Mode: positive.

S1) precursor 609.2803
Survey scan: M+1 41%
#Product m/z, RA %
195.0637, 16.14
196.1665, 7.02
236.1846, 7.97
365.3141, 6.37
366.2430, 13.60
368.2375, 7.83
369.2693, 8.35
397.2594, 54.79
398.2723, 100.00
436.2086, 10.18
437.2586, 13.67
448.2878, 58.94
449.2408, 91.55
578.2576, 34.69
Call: Tentatively Reserpine, COC(=O)C1C2CC3c4[nH]c5cc(OC)ccc5c4CCN3CC2CC(OC(=O)c2cc(OC)c(OC)c(OC)c2)C1OC (C33H40N2O9, [M+H]+). A better scan would help confirm this. Confidence 0.52. Observed at 7.8 min. Collision energy 35.
Candidates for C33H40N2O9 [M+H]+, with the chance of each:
  52% Reserpine, COC(=O)C1C2CC3c4[nH]c5cc(OC)ccc5c4CCN3CC2CC(OC(=O)c2cc(OC)c(OC)c(OC)c2)C1OC
  7% Methoserpidine, COC(=O)C1C2CC3c4[nH]c5ccc(OC)cc5c4CCN3CC2CC(OC(=O)c2cc(OC)c(OC)c(OC)c2)C1OC
  41% something else
Assigned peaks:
  195.0637 = C10H11O4+
  236.1846 = C11H26NO4+
  366.2430 = C24H32NO2+
  368.2375 = C27H30N+
  437.2586 = C30H33N2O+

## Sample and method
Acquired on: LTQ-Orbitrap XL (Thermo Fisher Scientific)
Sample: a blank or control run
Dataset: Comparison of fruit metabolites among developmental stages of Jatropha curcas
